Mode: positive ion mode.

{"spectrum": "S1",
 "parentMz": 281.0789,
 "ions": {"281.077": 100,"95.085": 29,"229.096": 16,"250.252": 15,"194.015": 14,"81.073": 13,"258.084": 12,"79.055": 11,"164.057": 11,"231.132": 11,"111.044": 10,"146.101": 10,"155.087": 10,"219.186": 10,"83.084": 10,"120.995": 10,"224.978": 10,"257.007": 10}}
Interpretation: Best ion formula, uncertain: C15H14NaO4+. A better scan would help confirm this. RT 6.2 min.

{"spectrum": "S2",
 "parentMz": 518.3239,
 "ions": {"184.073": [100, "C5H15NO4P+"],"177.054": [72, "C10H9O3+"],"518.326": [49, "precursor"],"325.236": [47, "C19H33O4+"],"259.096": [29, "C15H15O4+"],"335.258": [23, "C21H35O3+"],"145.029": [15, "C9H5O2+"],"195.065": [15, "C10H11O4+"],"173.022": [14, "C3H10O6P+"],"215.180": 13,"229.085": [12, "C14H13O3+"],"95.086": [12, "C7H11+"],"260.050": 12,"98.986": 11,"124.999": [11, "C2H6O4P+"],"178.058": 10,"261.222": [10, "C18H29O+"],"135.115": 8}}
Interpretation: Best ion formula, uncertain: C26H49NO7P+. Class: Glycerophospholipids. RT 6.4 min.

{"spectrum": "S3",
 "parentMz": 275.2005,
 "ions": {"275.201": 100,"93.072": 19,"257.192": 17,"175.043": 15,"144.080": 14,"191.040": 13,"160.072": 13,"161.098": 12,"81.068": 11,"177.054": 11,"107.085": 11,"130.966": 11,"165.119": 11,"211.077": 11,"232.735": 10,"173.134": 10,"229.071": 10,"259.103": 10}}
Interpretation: Best ion formula, uncertain: C18H27O2+. RT 6.4 min.

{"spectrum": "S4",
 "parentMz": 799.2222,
 "ions": {"411.106": 100,"412.110": 37,"437.196": [24, "C26H29O6+"],"389.126": 15,"355.155": [9, "C21H23O5+"],"429.122": 7,"438.204": 5,"123.041": [5, "C5H8NaO2+"],"259.097": [4, "C15H15O4+"],"452.140": 4,"573.222": [4, "C35H34NaO6+"],"638.725": 4,"762.894": 4,"413.129": 4,"533.221": 4,"419.134": 4,"439.677": 4,"651.928": 4}}
Interpretation: Composition C40H40NaO16+; not identified further. A better scan would help confirm this. RT 6.0 min.

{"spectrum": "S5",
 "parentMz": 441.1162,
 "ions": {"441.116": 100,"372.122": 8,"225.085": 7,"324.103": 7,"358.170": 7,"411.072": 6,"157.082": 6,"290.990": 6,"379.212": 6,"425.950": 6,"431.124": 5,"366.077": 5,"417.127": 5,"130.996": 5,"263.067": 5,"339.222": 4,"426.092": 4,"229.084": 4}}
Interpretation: Best ion formula, uncertain: C21H22NaO9+. A better scan would help confirm this. RT 6.2 min.

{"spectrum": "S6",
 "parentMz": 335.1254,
 "ions": {"335.126": [100, "precursor"],"185.021": [6, "C9H6NaO3+"],"173.095": [1, "C12H13O+"],"203.033": [1, "C11H7O4+"],"151.113": 1}}
Interpretation: Best ion formula, uncertain: C19H20NaO4+. RT 6.3 min.
Ranked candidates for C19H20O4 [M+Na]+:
- (2-oxochromen-3-yl) (2E)-3,7-dimethylocta-2,6-dienoate, CC(C)=CCCC(C)=CC(=O)Oc1cc2ccccc2oc1=O: 0.14
- 2,6-dimethyl-8-(2-oxochromen-7-yl)oxyocta-2,6-dienal, CC(C=O)=CCCC(C)=CCOc1ccc2ccc(=O)oc2c1: 0.06
- not listed: 0.80

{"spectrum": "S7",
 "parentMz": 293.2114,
 "ions": {"275.202": [100, "C18H27O2+ loss of H2O"],"293.212": [60, "precursor"],"251.069": 50,"276.207": 20,"257.193": 12,"219.140": 11,"147.116": 9,"95.085": [8, "C7H11+"],"269.077": 8,"145.100": [7, "C11H13+"],"252.076": 7,"151.113": 6,"131.086": [6, "C10H11+"],"123.117": [5, "C9H15+"],"121.065": [5, "C8H9O+"],"121.104": 5,"105.069": [5, "C8H9+"],"133.099": 5}}
Interpretation: C18H29O3+; most likely C18H28O3 as [M+H]+. No structure assigned. RT 6.4 min.

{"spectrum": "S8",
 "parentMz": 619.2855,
 "ions": {"283.020": 100,"619.285": 86,"337.273": [39, "C21H37O3+"],"284.021": 13,"338.282": 11,"81.070": [8, "C6H9+"],"617.232": 7,"95.084": 5,"617.137": 4,"121.101": 3,"203.055": 3,"617.280": 3,"616.193": 3,"97.101": 3,"120.967": 3,"263.235": 3,"175.151": 3,"265.012": 3}}
Interpretation: Likely the lipid LPI 18:2 (C27H49O12P, [M+Na]+). RT 6.5 min.

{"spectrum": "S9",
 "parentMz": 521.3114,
 "ions": {"265.085": [100, "C17H13O3+"],"281.081": [57, "C17H13O4+"],"177.054": [33, "C10H9O3+"],"521.317": 25,"259.096": [19, "C15H15O4+"],"266.084": 16,"267.099": 15,"482.107": 14,"282.080": 13,"389.122": 13,"327.252": [13, "C19H35O4+"],"145.027": [11, "C9H5O2+"],"243.107": [10, "C8H19O8+"],"485.107": 10,"178.056": 9,"313.180": [9, "C20H25O3+"],"178.031": 9,"505.195": 9}}
Interpretation: Best ion formula, uncertain: C29H45O8+. A better scan would help confirm this. RT 6.0 min.

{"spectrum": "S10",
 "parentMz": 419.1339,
 "ions": {"419.134": [100, "precursor"],"389.087": [30, "C19H17O9+ loss of C2H6"],"390.088": 8,"404.111": [6, "C20H20O9+•"],"371.076": [4, "C19H15O8+ loss of C2H8O"],"346.070": 4,"328.058": [3, "C17H12O7+•"],"374.061": 3,"361.094": 3,"331.040": 2,"403.102": [2, "C20H19O9+ loss of CH4"],"303.049": [2, "C15H11O7+"],"386.098": 2,"197.010": 1,"165.056": 1,"359.038": 1,"343.077": 1,"372.077": 1}}
Interpretation: Tentatively 7-Hydroxy-3,3',4',5,6,8-hexamethoxyflavone, COc1ccc(-c2oc3c(OC)c(O)c(OC)c(OC)c3c(=O)c2OC)cc1OC or a related isomer (C21H22O9, [M+H]+). Class: Flavonoids. RT 6.2 min.
Ranked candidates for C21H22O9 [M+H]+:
- COc1ccc(-c2oc3c(OC)c(OC)c(OC)c(O)c3c(=O)c2OC)cc1OC: 0.30
- Natsudaidain, COc1ccc(-c2oc3c(OC)c(OC)c(OC)c(OC)c3c(=O)c2O)cc1OC: 0.07
- 7-Hydroxy-3,3',4',5,6,8-hexamethoxyflavone, COc1ccc(-c2oc3c(OC)c(O)c(OC)c(OC)c3c(=O)c2OC)cc1OC: 0.05
- Gardenin A, COc1cc(-c2cc(=O)c3c(O)c(OC)c(OC)c(OC)c3o2)cc(OC)c1OC: 0.03
- not listed: 0.55

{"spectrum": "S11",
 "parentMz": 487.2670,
 "ions": {"487.267": [100, "precursor"],"259.096": [52, "C15H15O4+"],"232.125": [21, "C18H16+•"],"229.083": [17, "C12H14NaO3+"],"260.099": 15,"189.055": [7, "C11H9O3+"],"246.122": [7, "C13H19NaO3+•"],"274.081": [7, "C13H15NaO5+•"],"243.099": [6, "C13H16NaO3+"],"213.049": 6,"281.074": 6,"183.077": [6, "C11H12NaO+"],"371.095": 6,"229.052": 5,"414.321": 5,"293.212": 5,"261.180": 5,"371.044": 5}}
Interpretation: C26H40NaO7+; most likely C26H40O7 as [M+Na]+. No structure assigned. This ion alone may not settle the call. RT 6.6 min.

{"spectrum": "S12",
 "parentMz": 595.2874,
 "ions": {"335.258": [100, "C21H35O3+"],"337.141": [28, "C14H26O7P+"],"336.261": 26,"338.145": 8,"81.070": 3,"135.117": 2,"95.085": 2,"337.266": 2,"261.220": 2,"121.101": 2,"185.022": 2,"339.145": 1,"280.262": 1,"149.135": 1}}
Interpretation: Tentatively the lipid LPI 18:3 (C27H47O12P, [M+H]+). A better scan would help confirm this. RT 6.1 min.

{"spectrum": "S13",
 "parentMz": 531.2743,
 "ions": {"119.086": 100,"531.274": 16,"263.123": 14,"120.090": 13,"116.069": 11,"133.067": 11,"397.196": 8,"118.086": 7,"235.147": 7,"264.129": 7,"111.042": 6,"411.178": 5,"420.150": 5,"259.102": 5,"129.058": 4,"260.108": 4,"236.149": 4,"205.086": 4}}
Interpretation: By mass alone: 119.086 C9H11+, 118.086 C5H12NO2+. RT 6.0 min.

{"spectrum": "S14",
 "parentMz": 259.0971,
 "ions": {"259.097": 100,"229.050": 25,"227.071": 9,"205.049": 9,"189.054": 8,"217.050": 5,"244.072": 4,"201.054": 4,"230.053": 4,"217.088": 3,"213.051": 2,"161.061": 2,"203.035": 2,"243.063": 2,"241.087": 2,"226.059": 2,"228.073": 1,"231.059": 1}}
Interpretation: Losses from the precursor: CH4O to 227.071, C3H6 to 217.050. RT 6.8 min.

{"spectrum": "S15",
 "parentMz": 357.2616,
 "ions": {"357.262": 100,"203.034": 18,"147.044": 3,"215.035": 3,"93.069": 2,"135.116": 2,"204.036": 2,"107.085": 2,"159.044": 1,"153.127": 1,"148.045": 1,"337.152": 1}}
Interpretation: Best ion formula, uncertain: C18H38NaO5+. This ion alone may not settle the call. RT 6.7 min.

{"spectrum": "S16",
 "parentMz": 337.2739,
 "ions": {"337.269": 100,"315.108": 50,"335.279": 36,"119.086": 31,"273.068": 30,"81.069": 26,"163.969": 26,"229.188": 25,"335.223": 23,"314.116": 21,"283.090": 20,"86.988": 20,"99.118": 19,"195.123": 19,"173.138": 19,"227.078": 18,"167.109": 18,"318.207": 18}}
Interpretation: Best ion formula, uncertain: C21H37O3+. RT 6.5 min.

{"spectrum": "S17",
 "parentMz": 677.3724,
 "ions": {"677.374": [100, "precursor"],"515.323": [10, "C27H47O9+"],"365.109": [3, "C14H21O11+"],"516.324": 3,"347.170": [2, "C16H27O8+"],"203.052": [2, "C6H12NaO6+"],"437.193": 1,"228.061": 1,"377.145": [1, "C16H25O10+"],"675.386": 1,"674.361": 1,"515.267": 1,"320.273": 1,"347.681": 1,"127.042": 1,"259.077": 1,"156.038": 1,"289.079": 1}}
Interpretation: Best ion formula, uncertain: C31H58NaO14+. RT 6.9 min.

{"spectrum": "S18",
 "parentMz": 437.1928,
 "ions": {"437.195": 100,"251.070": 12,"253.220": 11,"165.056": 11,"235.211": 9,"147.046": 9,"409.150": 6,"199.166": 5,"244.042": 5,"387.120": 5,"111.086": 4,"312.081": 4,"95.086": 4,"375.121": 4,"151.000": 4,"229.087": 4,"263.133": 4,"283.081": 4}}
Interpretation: Best ion formula, uncertain: C24H30NaO6+. A better scan would help confirm this. RT 6.4 min.

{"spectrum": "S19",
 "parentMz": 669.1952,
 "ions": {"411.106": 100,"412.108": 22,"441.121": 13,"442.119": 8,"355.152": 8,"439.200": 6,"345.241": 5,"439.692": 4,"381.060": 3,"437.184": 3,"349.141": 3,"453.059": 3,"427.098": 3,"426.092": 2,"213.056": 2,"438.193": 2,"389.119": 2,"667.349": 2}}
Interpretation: Best ion formula, uncertain: C34H33N6O5S2+. RT 6.0 min.

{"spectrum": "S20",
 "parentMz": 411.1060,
 "ions": {"411.105": [100, "precursor"],"119.086": [57, "C9H11+"],"409.180": 10,"181.084": [9, "C8H14NaO3+"],"135.080": [8, "C9H11O+"],"309.107": 7,"409.251": 5,"405.127": 4,"91.053": [4, "C7H7+"],"381.222": 4,"107.083": 4,"375.106": 4,"105.019": [4, "C3H5O4+"],"294.163": 4,"401.108": 4,"336.169": 3,"349.167": 3,"349.208": 3}}
Interpretation: Best ion formula, uncertain: C20H20NaO8+. RT 6.0 min.

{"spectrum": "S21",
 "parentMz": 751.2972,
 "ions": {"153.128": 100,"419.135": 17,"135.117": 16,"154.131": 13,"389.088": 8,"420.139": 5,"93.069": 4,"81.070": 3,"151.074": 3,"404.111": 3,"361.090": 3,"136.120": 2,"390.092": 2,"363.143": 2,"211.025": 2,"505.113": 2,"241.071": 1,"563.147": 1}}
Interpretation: By mass alone: 153.128 C10H17O+, 135.117 C10H15+. RT 6.5 min.

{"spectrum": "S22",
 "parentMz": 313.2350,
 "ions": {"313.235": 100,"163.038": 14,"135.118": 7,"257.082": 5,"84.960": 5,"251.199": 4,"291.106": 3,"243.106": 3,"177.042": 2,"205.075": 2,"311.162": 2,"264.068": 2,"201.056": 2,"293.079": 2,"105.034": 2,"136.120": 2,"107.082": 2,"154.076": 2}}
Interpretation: Best ion formula, uncertain: C16H34NaO4+. This ion alone may not settle the call. RT 6.5 min.

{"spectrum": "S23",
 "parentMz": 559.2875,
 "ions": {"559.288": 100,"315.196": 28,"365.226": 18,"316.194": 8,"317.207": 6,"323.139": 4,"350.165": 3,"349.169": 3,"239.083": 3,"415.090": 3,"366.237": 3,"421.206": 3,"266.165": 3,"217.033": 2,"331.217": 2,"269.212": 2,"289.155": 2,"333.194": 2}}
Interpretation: Best ion formula, uncertain: C29H44NaO9+. A better scan would help confirm this. RT 6.4 min.

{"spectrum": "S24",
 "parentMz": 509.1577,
 "ions": {"281.078": [100, "C15H14NaO4+"],"251.068": [72, "C14H12NaO3+"],"269.209": 39,"299.092": [27, "C17H15O5+"],"265.084": 23,"282.083": 23,"219.028": [15, "C11H7O5+"],"507.221": 15,"267.102": [14, "C17H15O3+"],"270.212": 10,"359.176": 10,"269.079": 9,"252.072": 9,"300.100": 8,"259.099": 8,"350.673": 7,"412.655": 7,"393.105": 6}}
Interpretation: Best ion formula, uncertain: C29H26NaO7+. A better scan would help confirm this. RT 6.6 min.

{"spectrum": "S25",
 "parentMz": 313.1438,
 "ions": {"151.110": 100,"163.040": [89, "C9H7O3+"],"109.065": [24, "C7H9O+"],"107.084": 20,"153.125": 16,"123.116": [16, "C9H15+"],"135.116": [16, "C10H15+"],"313.142": [9, "precursor"],"81.070": [9, "C6H9+"],"93.069": 9,"152.110": 9,"155.105": 8,"175.039": [7, "C10H7O3+"],"311.218": 7,"97.067": 7,"91.054": [6, "C7H7+"],"187.043": 6,"229.084": 6}}
Interpretation: Best ion formula, uncertain: C19H21O4+. This ion alone may not settle the call. RT 6.3 min.

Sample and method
Species: Citrus sinensis
MS platform: maXis 4G
Preparation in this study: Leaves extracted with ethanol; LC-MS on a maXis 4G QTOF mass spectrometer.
Material: leaf
Method: maXis 4G LC-MS
Extract: ethanol
Study: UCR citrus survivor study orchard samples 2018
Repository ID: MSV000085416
